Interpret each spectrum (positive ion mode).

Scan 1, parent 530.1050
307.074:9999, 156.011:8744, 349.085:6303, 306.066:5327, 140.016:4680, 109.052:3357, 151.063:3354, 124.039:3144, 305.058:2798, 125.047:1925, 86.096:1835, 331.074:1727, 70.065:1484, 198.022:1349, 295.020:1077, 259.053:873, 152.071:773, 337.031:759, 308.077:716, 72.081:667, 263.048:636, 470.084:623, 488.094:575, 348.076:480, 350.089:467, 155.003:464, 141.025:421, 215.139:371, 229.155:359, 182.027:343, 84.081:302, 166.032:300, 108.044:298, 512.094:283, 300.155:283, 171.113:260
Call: By mass alone: 152.071 C8H10NO2+, 86.096 C5H12N+, 72.081 C4H10N+, 70.065 C4H8N+. Ranked ion formulas (unconfirmed): C24H24N3O7S2+, score 0.09. tR 180 s.

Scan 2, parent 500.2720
70.065:9999 (C4H8N+), 86.096:5488 (C5H12N+), 72.081:4716 (C4H10N+), 89.060:3227 (C4H9O2+), 169.134:3171 (C9H17N2O+), 201.123:2741 (C9H17N2O3+), 116.071:2680 (C5H10NO2+), 110.071:2666 (C5H8N3+), 129.102:2553 (C6H13N2O+), 143.118:2202 (C7H15N2O+), 133.086:1994 (C6H13O3+), 197.129:1983 (C10H17N2O2+), 215.139:1826 (C10H19N2O3+), 329.182:1771 (C14H25N4O5+), 130.086:1704 (C6H12NO2+), 171.113:1446 (C8H15N2O2+), 84.081:1442 (C5H10N+), 231.097:1279 (C9H15N2O5+), 385.207:1268 (C17H29N4O6+), 173.092:1035 (C7H13N2O3+), 120.081:1027 (C8H10N+), 205.091:756, 156.077:707 (C6H10N3O2+), 157.097:643 (C7H13N2O2+), 187.106:630, 131.118:585 (C6H15N2O+), 136.076:534 (C8H10NO+), 196.061:491, 102.055:456 (C4H8NO2+), 155.082:439 (C7H11N2O2+), 229.155:438 (C11H21N2O3+), 183.149:437 (C10H19N2O+), 84.044:432 (C4H6NO+), 104.071:421 (C4H10NO2+), 215.103:419 (C9H15N2O4+), 71.069:406
Call: Ion formula probably C22H38N5O8+. (p = 0.54). tR 142 s.

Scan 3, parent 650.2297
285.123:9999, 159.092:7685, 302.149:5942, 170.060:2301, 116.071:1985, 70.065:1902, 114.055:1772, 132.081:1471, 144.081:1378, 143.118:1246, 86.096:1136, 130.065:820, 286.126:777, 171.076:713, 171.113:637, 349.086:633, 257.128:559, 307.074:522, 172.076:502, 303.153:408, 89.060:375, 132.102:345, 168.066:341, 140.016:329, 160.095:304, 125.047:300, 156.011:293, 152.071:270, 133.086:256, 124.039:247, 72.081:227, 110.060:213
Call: By mass alone: 171.076 C7H11N2O3+, 159.092 C10H11N2+, 144.081 C10H10N+, 132.081 C9H10N+, 130.065 C9H8N+, 116.071 C5H10NO2+, 114.055 C5H8NO2+, 86.096 C5H12N+, 70.065 C4H8N+. tR 153 s.

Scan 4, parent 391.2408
129.102:9999 (C6H13N2O+), 337.212:9848 (C18H29N2O4+), 70.065:9355 (C4H8N+), 86.096:9320 (C5H12N+), 227.104:8676, 89.060:7851 (C4H9O2+), 149.023:7729 (C8H5O3+), 84.081:6420 (C5H10N+), 116.071:5707 (C5H10NO2+), 110.071:4865, 133.086:4182 (C6H13O3+), 178.122:3884 (C11H16NO+), 72.081:3361 (C4H10N+), 214.143:3237 (C11H20NO3+), 104.053:3056, 232.118:2783 (C10H18NO5+), 136.076:2749 (C8H10NO+), 233.130:2658, 120.081:2524 (C8H10N+), 183.149:2190 (C10H19N2O+), 237.135:1764, 251.150:1730 (C11H23O6+), 180.138:1699 (C11H18NO+), 229.154:1688 (C11H21N2O3+), 368.230:1606, 112.112:1579 (C7H14N+), 309.181:1546 (C16H25N2O4+), 56.050:1391 (C3H6N+), 196.133:1315 (C11H18NO2+), 255.171:1308 (C13H23N2O3+), 132.102:1306 (C6H14NO2+), 110.060:1258 (C6H8NO+), 272.196:1240, 391.237:1149, 209.141:1124 (C12H19NO2+•), 227.176:1085 (C12H23N2O2+)
Call: Ion formula probably C18H35N2O7+. This scan alone may not settle the call. (p = 0.60). tR 155 s.

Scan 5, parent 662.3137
70.065:9999 (C4H8N+), 263.139:9672 (C14H19N2O3+), 72.081:6039 (C4H10N+), 215.103:3723, 289.150:1516 (C11H21N4O5+), 187.108:1496 (C8H15N2O3+), 101.071:1495 (C4H9N2O+), 400.183:1423 (C16H26N5O7+), 86.097:1332 (C5H12N+), 169.097:1083 (C8H13N2O2+), 84.044:1080 (C4H6NO+), 271.140:989, 186.088:882 (C7H12N3O3+), 190.082:797 (C6H12N3O4+), 301.113:790, 75.056:747 (C2H7N2O+), 173.056:734 (C6H9N2O4+), 272.123:691, 166.086:686 (C9H12NO2+), 120.081:619 (C8H10N+), 264.142:580, 173.129:566 (C8H17N2O2+), 382.171:522, 201.123:517 (C9H17N2O3+), 155.081:504 (C7H11N2O2+), 116.071:464 (C5H10NO2+), 172.072:454 (C6H10N3O3+), 129.066:452 (C5H9N2O2+), 127.086:412 (C6H11N2O+), 181.097:375, 129.102:362, 55.055:356, 213.123:350, 138.055:348, 283.104:346, 89.060:342
Call: Ion formula probably C30H44N7O10+. The call may need more than this one scan. (p = 0.59). tR 158 s.

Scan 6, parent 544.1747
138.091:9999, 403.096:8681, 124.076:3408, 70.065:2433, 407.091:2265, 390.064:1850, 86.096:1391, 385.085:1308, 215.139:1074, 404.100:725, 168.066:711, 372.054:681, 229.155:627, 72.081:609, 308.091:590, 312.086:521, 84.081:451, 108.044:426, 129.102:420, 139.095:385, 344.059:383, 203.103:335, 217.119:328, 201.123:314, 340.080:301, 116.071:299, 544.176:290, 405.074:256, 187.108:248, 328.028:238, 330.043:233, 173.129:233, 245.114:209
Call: By mass alone: 86.096 C5H12N+, 72.081 C4H10N+, 70.065 C4H8N+. tR 151 s.

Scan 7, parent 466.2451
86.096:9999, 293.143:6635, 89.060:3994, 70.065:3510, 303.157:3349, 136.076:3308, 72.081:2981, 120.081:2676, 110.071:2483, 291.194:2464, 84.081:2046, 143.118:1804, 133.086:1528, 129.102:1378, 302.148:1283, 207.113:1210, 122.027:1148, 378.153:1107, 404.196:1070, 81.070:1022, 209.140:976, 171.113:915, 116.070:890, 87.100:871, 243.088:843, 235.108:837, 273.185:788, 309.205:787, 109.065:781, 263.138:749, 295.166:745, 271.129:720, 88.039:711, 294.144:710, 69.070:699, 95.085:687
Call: By mass alone: 120.081 C8H10N+, 116.070 C5H10NO2+, 95.085 C7H11+, 89.060 C4H9O2+, 88.039 C3H6NO2+, 86.096 C5H12N+, 84.081 C5H10N+, 81.070 C6H9+, 72.081 C4H10N+, 70.065 C4H8N+, 69.070 C5H9+. tR 177 s.

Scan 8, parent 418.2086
186.124:9999 (C8H16N3O2+), 72.081:5424 (C4H10N+), 188.070:2580 (C11H10NO2+), 86.096:2311 (C5H12N+), 214.118:2309 (C9H16N3O3+), 141.102:2263 (C7H13N2O+), 169.097:2250 (C8H13N2O2+), 127.086:1583 (C6H11N2O+), 205.097:1071 (C11H13N2O2+), 159.092:965 (C10H11N2+), 70.065:856 (C4H8N+), 87.055:481 (C3H7N2O+), 266.102:449 (C13H16NO5+), 159.112:448 (C7H15N2O2+), 187.107:389, 84.081:384, 187.127:364, 116.071:354, 146.060:330, 273.134:319, 129.102:276, 130.065:275, 197.091:268, 89.060:231, 202.108:224, 88.039:218, 120.081:216, 231.170:215, 124.076:204, 304.165:201
Call: Tentatively CC(C)C(NC(=O)C(N)CC(N)=O)C(=O)NC(Cc1c[nH]c2ccccc12)C(=O)O or a related isomer (C20H27N5O5, [M+H]+). (p = 0.58). tR 160 s.
Candidates for C20H27N5O5 [M+H]+, with the chance of each: 0.58 CC(C)C(NC(=O)C(N)CC(N)=O)C(=O)NC(Cc1c[nH]c2ccccc12)C(=O)O; 0.42 none of these

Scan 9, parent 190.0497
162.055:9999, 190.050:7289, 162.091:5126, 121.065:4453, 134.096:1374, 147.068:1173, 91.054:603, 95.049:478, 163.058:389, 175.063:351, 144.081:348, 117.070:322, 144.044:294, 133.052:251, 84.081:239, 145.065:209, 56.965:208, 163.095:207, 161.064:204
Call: Tentatively Kynurenic acid, O=C(O)c1cc(=O)c2ccccc2[nH]1 (C10H7NO3, [M+H]+). tR 180 s.

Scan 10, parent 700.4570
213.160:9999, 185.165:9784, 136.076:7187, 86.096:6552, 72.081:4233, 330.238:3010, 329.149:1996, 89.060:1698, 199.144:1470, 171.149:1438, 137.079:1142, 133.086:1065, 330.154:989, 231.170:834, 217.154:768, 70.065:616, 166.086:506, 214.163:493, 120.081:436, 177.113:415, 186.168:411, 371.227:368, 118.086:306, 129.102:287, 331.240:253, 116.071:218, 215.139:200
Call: By mass alone: 89.060 C4H9O2+, 86.096 C5H12N+, 72.081 C4H10N+, 70.065 C4H8N+. tR 146 s.

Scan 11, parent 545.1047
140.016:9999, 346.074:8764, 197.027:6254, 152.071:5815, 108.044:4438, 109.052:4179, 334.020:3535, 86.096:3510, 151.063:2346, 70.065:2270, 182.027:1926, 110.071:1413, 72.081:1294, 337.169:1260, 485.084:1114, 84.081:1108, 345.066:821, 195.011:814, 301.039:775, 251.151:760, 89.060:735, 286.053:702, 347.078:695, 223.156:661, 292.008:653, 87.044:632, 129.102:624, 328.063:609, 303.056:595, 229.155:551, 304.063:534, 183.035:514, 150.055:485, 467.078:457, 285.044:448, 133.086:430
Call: Neutral losses: C2H4O2 to 485.084. By mass alone: 89.060 C4H9O2+, 87.044 C4H7O2+, 86.096 C5H12N+, 84.081 C5H10N+, 72.081 C4H10N+, 70.065 C4H8N+. tR 185 s.

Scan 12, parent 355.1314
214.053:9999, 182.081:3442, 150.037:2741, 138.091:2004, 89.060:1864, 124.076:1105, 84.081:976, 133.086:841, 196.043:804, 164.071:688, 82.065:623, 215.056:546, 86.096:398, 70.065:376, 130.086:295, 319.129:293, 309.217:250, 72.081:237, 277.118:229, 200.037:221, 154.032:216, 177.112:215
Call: By mass alone: 89.060 C4H9O2+, 84.081 C5H10N+, 82.065 C5H8N+. Ranked ion formulas (unconfirmed): C16H23N2O5S+, score 0.30. tR 170 s.

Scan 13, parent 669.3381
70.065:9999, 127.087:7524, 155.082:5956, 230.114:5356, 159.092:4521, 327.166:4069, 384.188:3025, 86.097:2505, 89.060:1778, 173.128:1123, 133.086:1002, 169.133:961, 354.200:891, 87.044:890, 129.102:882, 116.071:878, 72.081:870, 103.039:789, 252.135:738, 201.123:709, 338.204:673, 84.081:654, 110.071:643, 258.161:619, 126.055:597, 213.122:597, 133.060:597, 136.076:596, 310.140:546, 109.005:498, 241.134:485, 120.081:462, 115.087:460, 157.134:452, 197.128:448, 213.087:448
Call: By mass alone: 159.092 C10H11N2+, 126.055 C6H8NO2+, 116.071 C5H10NO2+, 103.039 C4H7O3+, 89.060 C4H9O2+, 87.044 C4H7O2+, 86.097 C5H12N+, 84.081 C5H10N+, 72.081 C4H10N+, 70.065 C4H8N+. tR 159 s.

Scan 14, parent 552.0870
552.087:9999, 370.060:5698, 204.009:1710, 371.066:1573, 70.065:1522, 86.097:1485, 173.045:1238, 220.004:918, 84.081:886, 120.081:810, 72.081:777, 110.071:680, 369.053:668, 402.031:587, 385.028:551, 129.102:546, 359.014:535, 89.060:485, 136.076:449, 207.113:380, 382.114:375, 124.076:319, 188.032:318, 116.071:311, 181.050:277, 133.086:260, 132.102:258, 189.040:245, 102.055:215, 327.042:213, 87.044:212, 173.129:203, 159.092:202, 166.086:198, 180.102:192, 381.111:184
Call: By mass alone: 136.076 C8H10NO+, 120.081 C8H10N+, 116.071 C5H10NO2+, 89.060 C4H9O2+, 86.097 C5H12N+, 84.081 C5H10N+, 72.081 C4H10N+, 70.065 C4H8N+. tR 180 s.

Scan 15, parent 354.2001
354.200:9999 (C15H29N3NaO5+ (precursor)), 241.116:5244 (C9H18N2NaO4+), 70.065:2307 (C4H8N+), 86.096:2152 (C5H12N+), 120.081:2087 (C8H10N+), 84.081:1539 (C5H10N+), 150.055:1404 (C8H8NO2+), 113.071:1343 (C5H9N2O+), 152.070:1317 (C8H10NO2+), 128.032:1225 (C3H7NNaO3+), 72.081:1176 (C4H10N+), 319.130:999, 130.065:950 (C9H8N+), 110.071:942 (C5H8N3+), 124.076:939 (C7H10NO+), 281.128:829, 166.086:704 (C9H12NO2+), 129.102:695 (C6H13N2O+), 116.071:690 (C5H10NO2+), 225.087:678, 154.084:670 (C6H13NNaO2+), 136.076:527 (C8H10NO+), 275.117:524, 163.086:517 (C9H11N2O+), 273.126:500, 114.066:495 (C4H8N3O+), 232.097:492, 100.076:465 (C5H10NO+), 292.143:462, 324.190:459 (C14H27N3NaO4+), 272.133:452, 89.060:438 (C4H9O2+), 161.074:434, 211.105:430 (C8H16N2NaO3+), 259.107:426, 195.111:411 (C8H16N2NaO2+)
Call: Ion C15H29N3NaO5+, likely [M+Na]+ of C15H29N3O5; structure open. (p = 0.88). tR 161 s.

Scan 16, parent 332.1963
208.121:9999 (C11H16N2O2+•), 207.113:4721 (C11H15N2O2+), 332.196:4453 (C18H26N3O3+ (precursor)), 86.096:1573 (C5H12N+), 160.133:1363 (C8H18NO2+), 145.097:555 (C6H13N2O2+), 209.124:545, 100.076:480 (C5H10NO+), 84.081:465 (C5H10N+), 166.086:405 (C9H12NO2+), 173.092:340, 190.110:318, 70.065:309, 161.107:305, 74.060:256, 162.115:233, 189.102:230, 129.102:221, 120.081:220, 72.081:219, 167.094:208
Call: Ion formula probably C18H26N3O3+. Another ion of the same compound would help confirm this. (p = 0.67). tR 179 s.

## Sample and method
Species: Homo sapiens
Instrument: Q Exactive
Study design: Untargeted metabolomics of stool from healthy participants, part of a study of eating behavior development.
Sample metadata: clinical group: healthy; method: C18 RP-UHPLC, Q Exactive, positive mode; extract: ethanol-water (9:1); material: stool
Study: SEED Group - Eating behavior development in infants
